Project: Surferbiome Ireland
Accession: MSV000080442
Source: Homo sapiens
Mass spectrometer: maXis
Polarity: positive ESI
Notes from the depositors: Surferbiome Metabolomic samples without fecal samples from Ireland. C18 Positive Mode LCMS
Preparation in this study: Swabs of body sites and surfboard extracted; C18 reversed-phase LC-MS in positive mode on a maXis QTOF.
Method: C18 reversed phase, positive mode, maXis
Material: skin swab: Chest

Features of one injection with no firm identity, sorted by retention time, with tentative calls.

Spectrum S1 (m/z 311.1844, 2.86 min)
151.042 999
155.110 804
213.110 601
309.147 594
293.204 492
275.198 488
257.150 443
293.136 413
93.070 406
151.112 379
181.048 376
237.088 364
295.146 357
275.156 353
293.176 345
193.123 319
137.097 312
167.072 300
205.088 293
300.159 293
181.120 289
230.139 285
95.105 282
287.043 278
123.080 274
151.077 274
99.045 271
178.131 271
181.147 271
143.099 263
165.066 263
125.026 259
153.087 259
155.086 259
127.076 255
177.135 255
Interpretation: By mass alone: 155.086 C12H11+, 151.112 C10H15O+, 93.070 C7H9+.

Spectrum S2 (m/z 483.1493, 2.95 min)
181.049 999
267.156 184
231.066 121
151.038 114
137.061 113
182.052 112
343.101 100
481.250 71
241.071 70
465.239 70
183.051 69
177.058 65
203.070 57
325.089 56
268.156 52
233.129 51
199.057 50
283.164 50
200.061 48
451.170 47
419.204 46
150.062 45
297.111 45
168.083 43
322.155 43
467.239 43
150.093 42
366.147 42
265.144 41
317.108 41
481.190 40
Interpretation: Ion formula probably C22H27O12+. Another ion of the same compound would help confirm this. Estimated probability 0.60.

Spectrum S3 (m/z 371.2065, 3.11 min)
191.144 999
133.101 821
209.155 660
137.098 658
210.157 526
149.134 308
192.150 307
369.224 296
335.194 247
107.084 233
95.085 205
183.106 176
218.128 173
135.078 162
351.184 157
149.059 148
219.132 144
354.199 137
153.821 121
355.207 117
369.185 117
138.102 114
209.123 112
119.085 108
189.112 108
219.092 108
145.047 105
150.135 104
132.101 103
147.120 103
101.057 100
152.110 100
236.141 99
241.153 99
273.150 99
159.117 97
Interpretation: Losses from the precursor: C6H12O6 to 191.144. Composition C19H31O7+; not identified further. Some main peaks are unassigned, so the spectrum may be mixed.

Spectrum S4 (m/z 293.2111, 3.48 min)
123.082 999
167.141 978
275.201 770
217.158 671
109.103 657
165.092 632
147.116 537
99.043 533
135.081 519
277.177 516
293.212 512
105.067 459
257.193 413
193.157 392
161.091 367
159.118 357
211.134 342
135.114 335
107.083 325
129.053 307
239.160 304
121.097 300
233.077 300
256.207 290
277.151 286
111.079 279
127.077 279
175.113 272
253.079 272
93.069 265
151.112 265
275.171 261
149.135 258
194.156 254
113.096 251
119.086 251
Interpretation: Assigned ions: 275.201 C18H27O2+, 217.158 C15H21O+, 165.092 C10H13O2+, 147.116 C11H15+. Ion formula probably C18H29O3+.

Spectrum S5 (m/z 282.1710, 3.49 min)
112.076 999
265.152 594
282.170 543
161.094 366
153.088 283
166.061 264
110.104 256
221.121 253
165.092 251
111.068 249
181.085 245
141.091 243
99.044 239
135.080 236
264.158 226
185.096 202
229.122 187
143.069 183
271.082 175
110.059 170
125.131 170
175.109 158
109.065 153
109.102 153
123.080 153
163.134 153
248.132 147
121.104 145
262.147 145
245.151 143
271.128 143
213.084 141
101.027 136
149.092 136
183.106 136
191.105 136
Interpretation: C15H24NO4+; most likely C15H23NO4 as [M+H]+. No structure assigned.

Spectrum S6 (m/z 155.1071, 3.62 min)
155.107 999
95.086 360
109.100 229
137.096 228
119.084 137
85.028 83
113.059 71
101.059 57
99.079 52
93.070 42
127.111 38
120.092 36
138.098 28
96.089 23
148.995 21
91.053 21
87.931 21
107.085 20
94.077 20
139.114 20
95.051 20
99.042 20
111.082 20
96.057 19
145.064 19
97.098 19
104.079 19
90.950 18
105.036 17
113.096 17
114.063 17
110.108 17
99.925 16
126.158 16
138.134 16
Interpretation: Losses from the precursor: H2O to 137.096, CO to 127.111, C3H6 to 113.059, C2H4O2 to 95.086. Peaks explained: 137.096 C9H13O+, 113.059 C6H9O2+, 101.059 C5H9O2+, 95.086 C7H11+, 93.070 C7H9+, 85.028 C4H5O2+. C9H15O2+; most likely C9H14O2 as [M+H]+. No structure assigned. Estimated probability 0.89.
Structure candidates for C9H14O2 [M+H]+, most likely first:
- 5-pent-1-enyloxolan-2-one, CCCC=CC1CCC(=O)O1 0.14
- 5-(3-methylbut-1-enyl)oxolan-2-one, CC(C)C=CC1CCC(=O)O1 0.04
- not listed 0.82

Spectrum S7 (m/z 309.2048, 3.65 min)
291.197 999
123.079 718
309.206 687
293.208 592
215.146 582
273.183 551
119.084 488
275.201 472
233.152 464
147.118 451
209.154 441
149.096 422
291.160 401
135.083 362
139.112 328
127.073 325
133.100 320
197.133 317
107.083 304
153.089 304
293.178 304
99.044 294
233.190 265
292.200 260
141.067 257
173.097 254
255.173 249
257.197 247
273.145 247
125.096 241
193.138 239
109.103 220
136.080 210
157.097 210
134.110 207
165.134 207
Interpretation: Losses from the precursor: 2 H2O to 273.183, 3 H2O to 255.173. Ion formula probably C18H29O4+. A better scan would help confirm this. Some main peaks are unassigned, so the spectrum may be mixed.

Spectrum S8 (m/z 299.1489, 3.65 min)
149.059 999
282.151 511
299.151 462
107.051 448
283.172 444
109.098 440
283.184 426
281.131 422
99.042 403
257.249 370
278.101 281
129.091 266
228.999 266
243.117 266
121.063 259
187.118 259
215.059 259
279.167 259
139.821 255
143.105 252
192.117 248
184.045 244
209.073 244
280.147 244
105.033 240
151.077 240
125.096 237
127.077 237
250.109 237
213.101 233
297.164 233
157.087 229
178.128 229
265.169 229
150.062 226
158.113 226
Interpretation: By mass alone: 125.096 C8H13O+.

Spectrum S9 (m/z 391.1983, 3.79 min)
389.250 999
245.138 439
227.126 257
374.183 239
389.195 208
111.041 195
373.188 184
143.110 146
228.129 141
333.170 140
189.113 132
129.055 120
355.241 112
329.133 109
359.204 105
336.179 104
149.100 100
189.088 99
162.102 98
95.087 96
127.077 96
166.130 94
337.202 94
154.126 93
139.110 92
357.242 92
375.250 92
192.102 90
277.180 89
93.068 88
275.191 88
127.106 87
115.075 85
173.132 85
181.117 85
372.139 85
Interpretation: Losses from the precursor: H2O to 373.188, C6H10O4 to 245.138. By mass alone: 173.132 C13H17+, 129.055 C6H9O3+.

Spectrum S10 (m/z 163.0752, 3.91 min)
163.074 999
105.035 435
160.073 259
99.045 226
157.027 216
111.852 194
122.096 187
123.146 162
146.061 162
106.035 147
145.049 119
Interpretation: C10H11O2+; most likely C10H10O2 as [M+H]+. No structure assigned.

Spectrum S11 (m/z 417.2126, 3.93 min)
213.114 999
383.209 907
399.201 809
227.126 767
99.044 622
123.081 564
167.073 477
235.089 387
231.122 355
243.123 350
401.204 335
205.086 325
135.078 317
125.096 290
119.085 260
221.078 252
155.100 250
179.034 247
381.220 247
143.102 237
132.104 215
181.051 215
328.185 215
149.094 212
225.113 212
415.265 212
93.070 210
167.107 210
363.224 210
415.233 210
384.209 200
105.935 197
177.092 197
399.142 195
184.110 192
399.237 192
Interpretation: Losses from the precursor: H2O to 399.201. By mass alone: 123.081 C8H11O+, 93.070 C7H9+. Candidate ion formulas, none certain: C21H29N4O5+ 0.14.

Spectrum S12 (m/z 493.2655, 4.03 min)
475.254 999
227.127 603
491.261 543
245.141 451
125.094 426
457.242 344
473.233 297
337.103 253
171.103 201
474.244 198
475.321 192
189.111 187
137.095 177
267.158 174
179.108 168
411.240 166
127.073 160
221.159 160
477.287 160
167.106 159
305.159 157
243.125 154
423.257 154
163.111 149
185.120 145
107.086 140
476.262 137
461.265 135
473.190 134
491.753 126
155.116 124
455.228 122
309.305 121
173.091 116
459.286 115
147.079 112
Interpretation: Losses from the precursor: H2O to 475.254, 2 H2O to 457.242. By mass alone: 173.091 C7H13N2O3+, 107.086 C8H11+.

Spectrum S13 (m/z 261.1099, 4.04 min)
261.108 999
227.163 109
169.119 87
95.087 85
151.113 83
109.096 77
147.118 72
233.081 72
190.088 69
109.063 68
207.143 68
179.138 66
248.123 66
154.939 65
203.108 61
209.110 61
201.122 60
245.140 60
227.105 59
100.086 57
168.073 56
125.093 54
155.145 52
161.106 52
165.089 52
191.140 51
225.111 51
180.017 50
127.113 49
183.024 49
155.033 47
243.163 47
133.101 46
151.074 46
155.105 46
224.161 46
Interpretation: Ion formula probably C13H18NaO4+. Another ion of the same compound would help confirm this.

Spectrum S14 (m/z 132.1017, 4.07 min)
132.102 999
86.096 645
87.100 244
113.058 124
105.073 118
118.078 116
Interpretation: Losses from the precursor: CH2O2 to 86.096. C6H14NO2+; most likely C6H13NO2 as [M+H]+. No structure assigned. Likely class: Carboxylic acids and derivatives. Estimated probability 0.80.
Structure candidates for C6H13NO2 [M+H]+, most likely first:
- Leucine, CC(C)CC(N)C(=O)O 0.26
- Isoleucine, CCC(C)C(N)C(=O)O 0.03
- not listed 0.71

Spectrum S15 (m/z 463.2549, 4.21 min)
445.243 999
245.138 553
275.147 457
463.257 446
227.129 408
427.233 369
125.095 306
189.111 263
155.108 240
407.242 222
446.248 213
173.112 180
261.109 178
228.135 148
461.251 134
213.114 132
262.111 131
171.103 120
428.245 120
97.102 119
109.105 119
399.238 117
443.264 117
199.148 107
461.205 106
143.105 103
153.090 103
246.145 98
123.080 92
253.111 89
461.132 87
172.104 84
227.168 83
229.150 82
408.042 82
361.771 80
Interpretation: Losses from the precursor: H2O to 445.243, 2 H2O to 427.233, CH2O2 + H2O to 399.238. By mass alone: 97.102 C7H13+.
